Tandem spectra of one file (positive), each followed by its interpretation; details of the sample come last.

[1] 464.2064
strong (>30%): 139.1106 [C9H15O+] 162.0205 [C5H8NO3S+] 179.0454 [C8H7N2O3+]
medium (5-30%): 308.0895 [C10H18N3O6S+] 233.0570 130.0489 [C5H8NO3+] 140.1133 291.0682 144.0119 [CH6NO7+] 116.0155 [C4H6NOS+] 161.0943 [C11H13O+] 345.1402 129.1036 120.0807 [C8H10N+] 76.0221 [C2H6NS+] 245.0578 110.0714 [C5H8N3+] 142.0306 [C6H8NOS+]
Identity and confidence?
Likely 4-hydroxynonenal glutathione, CCCCCC(O)C(CC=O)SCC(NC(=O)CCC(N)C(=O)O)C(=O)NCC(=O)O or a close isomer (C19H33N3O8S, [M+H]+). Likely class: Carboxylic acids and derivatives. (p = 0.90). Eluted at 3.3 min.
Ranked candidates for C19H33N3O8S [M+H]+: GSHNA, CCCCCC1OC(O)CC1SCC(NC(=O)CCC(N)C(=O)O)C(=O)NCC(=O)O (30%) | 4-hydroxynonenal glutathione, CCCCCC(O)C(CC=O)SCC(NC(=O)CCC(N)C(=O)O)C(=O)NCC(=O)O (22%) | CCCCCC(O)CC=C(O)NC(CCC(=O)NC(CS)C(=O)NCC(=O)O)C(=O)O (3%) | other (45%)

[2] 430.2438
strong (>30%): 216.1211 [C10H18NO4+] 159.0640 [C7H11O4+ (*CCOC(=O)CCC(=O)OC)]
medium (5-30%): 120.0800 [C8H10N+] 123.1147 430.2398 [C21H36NO8+ (precursor)] 115.0377 [C5H7O3+ (*C(=O)CCC(=O)OC)] 217.1258 102.0905 [C5H12NO+] 129.1008 86.0963 [C5H12N+] 176.0891 242.1376 [C12H20NO4+] 175.1208
weak (<5%): 121.0845 160.0641 110.0724 136.0609 [C4H10NO4+] 99.0435 [C5H7O2+]
Annotation?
[M+H]+ of C21H35NO8, probably COC(=O)CCC(=O)OCCN1C(C)(C)CC(OC(=O)CCC(=O)OC)CC1(C)C. Likely class: Carboxylic acids and derivatives. (p = 0.76). Eluted at 3.4 min.
Ranked candidates for C21H35NO8 [M+H]+: COC(=O)CCC(=O)OCCN1C(C)(C)CC(OC(=O)CCC(=O)OC)CC1(C)C (76%) | other (24%)

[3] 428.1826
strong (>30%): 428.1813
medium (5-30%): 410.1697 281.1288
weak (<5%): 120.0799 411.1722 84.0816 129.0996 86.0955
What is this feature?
Neutral losses: H2O to 410.1697. Fragments with one fitting formula: 120.0799 C8H10N+, 86.0955 C5H12N+, 84.0816 C5H10N+. Commonly read as 120.0799 (phenylalanine immonium), 86.0955 (leucine or isoleucine immonium), 84.0816 (lysine or pipecolate immonium), though other structures fit. No formula scored well. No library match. Eluted at 3.5 min.

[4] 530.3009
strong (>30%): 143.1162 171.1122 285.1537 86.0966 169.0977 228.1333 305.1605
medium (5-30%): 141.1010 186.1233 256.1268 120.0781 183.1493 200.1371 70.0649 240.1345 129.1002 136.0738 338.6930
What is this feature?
Fragments with one fitting formula: 86.0966 C5H12N+, 70.0649 C4H8N+. Commonly read as 86.0966 (leucine or isoleucine immonium), 70.0649 (proline immonium), though other structures fit. No formula scored well. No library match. Eluted at 3.6 min.

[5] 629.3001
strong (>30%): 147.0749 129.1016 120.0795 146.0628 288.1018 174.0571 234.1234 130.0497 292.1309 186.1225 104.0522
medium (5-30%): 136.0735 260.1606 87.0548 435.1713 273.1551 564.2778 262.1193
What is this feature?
Fragments with one fitting formula: 147.0749 C5H11N2O3+, 130.0497 C5H8NO3+, 87.0548 C3H7N2O+. No formula scored well. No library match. Eluted at 3.6 min.

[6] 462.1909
strong (>30%): 177.0313 162.0214 [C5H8NO3S+]
medium (5-30%): 130.0493 [C5H8NO3+] 179.0464 [C5H11N2O3S+] 230.1196 [C11H20NO2S+] 231.0409 [C8H11N2O4S+] 178.0347 387.1551 [C17H27N2O6S+] 95.0846 [C7H11+] 131.0443 [C4H7N2O3+] 155.1044 243.0370 [C12H7N2O4+] 76.0210 [C2H6NS+] 116.0157 [C4H6NOS+] 233.0599 [C16H9O2+] 84.0442 [C4H6NO+] 142.0283 109.0990
What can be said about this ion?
Likely formula C19H31N3O8S ([M+H]+, ion C19H32N3O8S+). Likely class: Carboxylic acids and derivatives. (p = 0.84). Eluted at 3.6 min.
Ranked candidates for C19H31N3O8S [M+H]+: CCCCCC1OC(=O)CC1SCC(NC(=O)CCC(N)C(=O)O)C(=O)NCC(=O)O (in silico) (15%) | other (85%)

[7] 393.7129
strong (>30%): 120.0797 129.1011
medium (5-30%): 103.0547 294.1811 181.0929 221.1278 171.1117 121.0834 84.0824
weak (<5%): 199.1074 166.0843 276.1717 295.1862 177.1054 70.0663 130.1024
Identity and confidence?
Fragments with one fitting formula: 120.0797 C8H10N+, 103.0547 C8H7+. Commonly read as 120.0797 (phenylalanine immonium), though other structures fit. No formula scored well. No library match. Eluted at 3.8 min.

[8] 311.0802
strong (>30%): 156.0760 [C6H10N3O2+ (*Nc1cc(OC)nc(OC)n1)] 108.0435 [C6H6NO+] 156.0101 [C6H6NO2S+ (*S(=O)(=O)c1ccc(N)cc1)]
medium (5-30%): 311.0802 [C12H15N4O4S+ (precursor)] 154.0608 [C6H8N3O2+ (*Nc1cc(OC)nc(OC)n1)] 92.0490 [C6H6N+ (*c1ccc(N)cc1)] 155.0687 [C8H11O3+] 157.0782 245.1029 [C12H13N4O2+] 218.0221 [C6H8N3O4S+ (*S(=O)(=O)Nc1cc(OC)nc(OC)n1)] 173.0581
weak (<5%): 230.0785 141.0526 127.0491 [C5H7N2O2+] 157.0478 110.0598
Identity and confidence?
[M+H]+ of C12H14N4O4S, probably Sulfadimethoxine, COc1cc(NS(=O)(=O)c2ccc(N)cc2)nc(OC)n1. Likely class: Benzene and substituted derivatives. (p = 0.79). Eluted at 3.9 min.
Ranked candidates for C12H14N4O4S [M+H]+: Sulfadimethoxine, COc1cc(NS(=O)(=O)c2ccc(N)cc2)nc(OC)n1 (79%) | sulphamoprine, COc1cc(OC)nc(NS(=O)(=O)c2ccc(N)cc2)n1 (9%) | Sulfadoxine, COc1ncnc(NS(=O)(=O)c2ccc(N)cc2)c1OC (5%) | other (7%)

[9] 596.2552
strong (>30%): 554.2456 [C24H44NO9S2+] 462.2665
medium (5-30%): 555.2488 337.2518 536.2352 [C24H42NO8S2+] 463.2716 556.2463 126.0213 [C2H8NO3S+] 338.2544 213.1615 [C16H21+] 319.2452
weak (<5%): 129.1019 554.7504 537.2389 208.0610 464.2703 500.2084 572.2502
Best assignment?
Likely formula C26H45NO10S2 ([M+H]+, ion C26H46NO10S2+). Likely class: Steroids and steroid derivatives. (p = 0.89). Eluted at 4.0 min.
Ranked candidates for C26H45NO10S2 [M+H]+: 3-Sulfocholyltaurine, CC(CCC(=O)NCCS(=O)(=O)O)C1CCC2C3C(O)CC4CC(OS(=O)(=O)O)CCC4(C)C3CC(O)C12C (45%) | CC(CCC(=O)NCCS(=O)(=O)O)C1CCC2C3C(OS(=O)(=O)O)CC4CC(O)CCC4(C)C3CC(O)C12C (7%) | other (48%)

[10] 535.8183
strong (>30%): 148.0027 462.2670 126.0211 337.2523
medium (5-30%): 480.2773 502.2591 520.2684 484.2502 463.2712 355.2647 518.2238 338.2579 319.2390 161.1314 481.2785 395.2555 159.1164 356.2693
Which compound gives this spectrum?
Fragments with one fitting formula: 161.1314 C12H17+, 159.1164 C12H15+. No formula scored well. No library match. Eluted at 4.0 min.

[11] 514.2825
strong (>30%): 126.0207 [C2H8NO3S+] 353.2470 335.2361 460.2509 [C26H38NO4S+]
medium (5-30%): 496.2721 [C26H42NO6S+] 478.2592 [C26H40NO5S+] 371.2570 354.2514 159.1152 [C12H15+] 307.2424 336.2407 317.2239 [C24H29+] 147.1158 [C11H15+] 161.1301 208.0618 [C7H14NO4S+] 325.2533 479.2679 [C26H41NO5S+•] 461.2545
Identity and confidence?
[M+H]+ of C26H43NO7S; best candidate, uncertain: 7-oxo-taurodeoxycholate, CC(CCC(=O)NCCS(=O)(=O)O)C1CCC2C3C(=O)CC4CC(O)CCC4(C)C3CC(O)C12C. Likely class: Steroids and steroid derivatives. (p = 0.66). Eluted at 4.2 min.
Ranked candidates for C26H43NO7S [M+H]+: 7-oxo-taurodeoxycholate, CC(CCC(=O)NCCS(=O)(=O)O)C1CCC2C3C(=O)CC4CC(O)CCC4(C)C3CC(O)C12C (66%) | other (34%)

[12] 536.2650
strong (>30%): 148.0030 518.2548 [C26H41NNaO6S+] 411.2499
medium (5-30%): 393.2409 519.2581 536.2598 [C26H43NNaO7S+ (precursor)]
weak (<5%): 392.2550 412.2474 410.2659 126.0215 [C2H8NO3S+] 520.2469 394.2453 149.0032
Best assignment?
[M+Na]+ of C26H43NO7S; a weak lead is CC(CCC(=O)NCCS(=O)(=O)O)C1CCC2C3C(O)CC4CC(O)CCC4(C)C3CC(=O)C12C or something close to it. Likely class: Steroids and steroid derivatives. (p = 0.64). Eluted at 4.2 min.

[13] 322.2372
strong (>30%): 322.2367 [C19H32NO3+ (precursor)] 290.2107 [C18H28NO2+]
medium (5-30%): 291.2142 262.2166 [C17H28NO+] 179.1303 [C11H17NO+•] 136.0740 [C8H10NO+]
weak (<5%): 122.0585 [C7H8NO+] 192.1354 123.0676 178.1216
Annotation?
[M+H]+ of C19H31NO3; a weak lead is methyl 12-(5-hydroxy-6-methyl-2-pyridinyl)dodecanoate, COC(=O)CCCCCCCCCCCc1ccc(O)c(C)n1 or something close to it. (p = 0.51). Eluted at 4.8 min.
Ranked candidates for C19H31NO3 [M+H]+: methyl 12-(5-hydroxy-6-methyl-2-pyridinyl)dodecanoate, COC(=O)CCCCCCCCCCCc1ccc(O)c(C)n1 (27%) | other (73%)

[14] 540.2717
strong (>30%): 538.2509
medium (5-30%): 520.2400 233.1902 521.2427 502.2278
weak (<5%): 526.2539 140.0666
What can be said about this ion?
Best ion formula, uncertain: C26H42N3O7S+. A better scan would help confirm this. Much of the strong signal is not assigned to this ion. Eluted at 4.8 min.

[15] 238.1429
strong (>30%): 178.1214 [C11H16NO+]
medium (5-30%): 136.1110 [C9H14N+] 148.0745 [C9H10NO+] 179.1235 238.1428 [C13H20NO3+ (precursor)] 109.0640 [C7H9O+] 137.0952 [C9H13O+]
weak (<5%): 119.0841 [C9H11+] 121.0866 149.0808 162.0897 150.1259 91.0533
Best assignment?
Likely formula C13H19NO3 ([M+H]+, ion C13H20NO3+). (p = 0.85). Eluted at 4.9 min.

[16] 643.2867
strong (>30%): 643.2861 [C29H49NaO12P+ (precursor)] 283.0196 463.2214 [C23H37NaO6P+]
medium (5-30%): 265.0071 [C6H11NaO8P+] 481.2315 361.2730 [C23H37O3+] 176.9916 [C3H7NaO5P+] 464.2284 [C23H38NaO6P+•] 401.2639 482.2351 357.0561 362.2755 625.2703 [C29H47NaO11P+] 133.1002 [C10H13+]
weak (<5%): 203.0562 284.0245 338.2769 402.2722
Best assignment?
A weak lead: LPI 20:4, C29H49O12P, [M+Na]+. (p = 0.57). Eluted at 6.2 min.

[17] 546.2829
strong (>30%): 361.2746 [C23H37O3+] 173.0199 [C3H10O6P+]
medium (5-30%): 203.1781 [C15H23+] 98.9827 [H4O4P+] 362.2792 374.2684 [C23H36NO3+] 287.2360 [C20H31O+] 88.0394 [C3H6NO2+] 171.1168 [C13H15+] 133.1011 [C10H13+] 269.2281 131.0847 [C10H11+] 288.2367 185.1316 [C14H17+] 121.1004 [C9H13+] 159.1172 [C12H15+] 147.1161 [C11H15+] 155.0100 [C3H8O5P+]
What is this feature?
A weak lead: LPS 20:4, C26H44NO9P, [M+H]+. (p = 0.58). Eluted at 6.2 min.

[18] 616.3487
strong (>30%): 320.2539 313.2733 [C19H37O3+] 540.0091
medium (5-30%): 532.3046 188.0920 [C8H14NO4+] 558.0147 321.2536 413.9728 475.9931 455.9834 393.9714 477.9857 314.2719 220.0371 331.9517 562.2998 [C23H49NO12P+] 104.1067 [C5H14NO+] 289.9435
What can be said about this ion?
Likely formula C27H54NO12P ([M+H]+, ion C27H55NO12P+). Likely class: Glycerophospholipids. A better scan would help confirm this. (p = 0.80). Eluted at 6.3 min.
Ranked candidates for C27H54NO12P [M+H]+: CCCCCCCCCCCCCCCC(=O)OCC(O)COP(=O)(O)OCCNCC1(O)OCC(O)C(O)C1O (33%) | CCCCCCCCCCCCCCCC(=O)OC(CO)COP(=O)(O)OCCNCC1(O)OCC(O)C(O)C1O (10%) | other (57%)

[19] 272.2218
strong (>30%): 90.0546 [C3H8NO2+]
medium (5-30%): 95.0857 [C7H11+] 109.1017 [C8H13+] 81.0706 [C6H9+]
weak (<5%): 91.0600 96.0900 183.1718 107.0861 123.1156
Best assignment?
Likely 2-(dodecanoylamino)propanoic acid, CCCCCCCCCCCC(=O)NC(C)C(=O)O or a close isomer (C15H29NO3, [M+H]+). Likely class: Carboxylic acids and derivatives. (p = 0.83). Eluted at 6.4 min.
Ranked candidates for C15H29NO3 [M+H]+: 2-(dodecanoylamino)propanoic acid, CCCCCCCCCCCC(=O)NC(C)C(=O)O (41%) | N-Dodecanoyl-N-methylglycine, CCCCCCCCCCCC(=O)N(C)CC(=O)O (17%) | other (42%)

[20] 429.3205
strong (>30%): 429.3192 [C24H45O6+ (precursor)] 165.0894 [C10H13O2+]
medium (5-30%): 355.2155 166.0937 373.2267 137.0959 [C9H13O+] 357.2250 [C19H33O6+] 339.2247
weak (<5%): 356.2123 205.1184 371.1883 311.2924 [C20H39O2+] 343.2173
Identity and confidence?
Best ion formula, uncertain: C24H45O6+. A better scan would help confirm this. (p = 0.70). Eluted at 7.4 min.

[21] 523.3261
strong (>30%): 523.3248 [C27H48NaO8+ (precursor)] 463.3050 [C27H43O6+]
medium (5-30%): 464.3091 381.3008 [C23H41O4+] 365.2685 [C22H37O4+] 403.2814 159.0645 [C7H11O4+] 382.3014 366.2704
weak (<5%): 521.3896 404.2845 265.2514 [C18H33O+] 181.0426
Annotation?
[M+Na]+ of C27H48O8; a weak lead is 2,3-diacetyloxypropyl 12-acetyloxyoctadecanoate, CCCCCCC(CCCCCCCCCCC(=O)OCC(COC(C)=O)OC(C)=O)OC(C)=O or something close to it. (p = 0.52). Eluted at 8.8 min.
Ranked candidates for C27H48O8 [M+Na]+: 2,3-diacetyloxypropyl 12-acetyloxyoctadecanoate, CCCCCCC(CCCCCCCCCCC(=O)OCC(COC(C)=O)OC(C)=O)OC(C)=O (37%) | 1,3-diacetyloxypropan-2-yl 12-acetyloxyoctadecanoate, CCCCCCC(CCCCCCCCCCC(=O)OC(COC(C)=O)COC(C)=O)OC(C)=O (7%) | CCCCCCCC(CCCCCCCCCC(=O)OCC(COC(C)=O)OC(C)=O)OC(C)=O (6%) | 2,3-diacetyloxypropyl 3-acetyloxyoctadecanoate, CCCCCCCCCCCCCCCC(CC(=O)OCC(COC(C)=O)OC(C)=O)OC(C)=O (3%) | other (47%)

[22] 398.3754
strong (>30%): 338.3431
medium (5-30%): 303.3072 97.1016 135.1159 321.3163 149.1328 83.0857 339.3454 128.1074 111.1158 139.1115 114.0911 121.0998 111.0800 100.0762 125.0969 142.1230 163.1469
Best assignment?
Fragments with one fitting formula: 163.1469 C12H19+, 149.1328 C11H17+, 142.1230 C8H16NO+, 135.1159 C10H15+, 128.1074 C7H14NO+, 111.1158 C8H15+, 100.0762 C5H10NO+, 97.1016 C7H13+, 83.0857 C6H11+. No formula scored well. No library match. Eluted at 9.3 min.

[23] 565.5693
strong (>30%): 282.2791 [C18H36NO+] 310.3110 [C20H40NO+] 327.3373 [C20H43N2O+]
medium (5-30%): 311.3135 299.3037 [C18H39N2O+] 283.2806 309.3270 [C20H41N2+] 281.2938 [C18H37N2+] 565.5697 [C36H73N2O2+ (precursor)] 328.3421
weak (<5%): 312.3195 300.3092
Best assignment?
Likely N-[2-(hexadecanoylamino)ethyl]octadecanamide, CCCCCCCCCCCCCCCCCC(=O)NCCNC(=O)CCCCCCCCCCCCCCC or a close isomer (C36H72N2O2, [M+H]+). Likely class: Fatty Acyls. (p = 0.73). Eluted at 9.5 min.
Ranked candidates for C36H72N2O2 [M+H]+: N-[2-(hexadecanoylamino)ethyl]octadecanamide, CCCCCCCCCCCCCCCCCC(=O)NCCNC(=O)CCCCCCCCCCCCCCC (73%) | other (27%)

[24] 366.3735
strong (>30%): 366.3740 [C24H48NO+ (precursor)] 135.1164 [C10H15+] 149.1319 [C11H17+] 83.0854 [C6H11+] 97.1007 [C7H13+] 121.1005 [C9H13+] 114.0910 [C6H12NO+] 128.1062 [C7H14NO+] 349.3469 [C24H45O+] 95.0853 [C7H11+] 107.0850 [C8H11+] 331.3359 [C24H43+] 111.0794 [C7H11O+] 100.0750 [C5H10NO+] 125.0952 [C8H13O+] 109.1001 [C8H13+] 111.1159 [C8H15+] 97.0645 [C6H9O+]
Annotation?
A weak lead: FA 24:1 amide, C24H47NO, [M+H]+. (p = 0.54). Eluted at 9.8 min.

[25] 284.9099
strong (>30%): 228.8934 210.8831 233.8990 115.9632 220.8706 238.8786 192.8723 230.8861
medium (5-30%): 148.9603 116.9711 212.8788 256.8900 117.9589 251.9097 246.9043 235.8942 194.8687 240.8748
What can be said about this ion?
Reads as inorganic or metal-containing ion. (p = 0.80). Eluted at 10.6 min.

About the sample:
Organism: Mus musculus
Mass spectrometer: impact
Run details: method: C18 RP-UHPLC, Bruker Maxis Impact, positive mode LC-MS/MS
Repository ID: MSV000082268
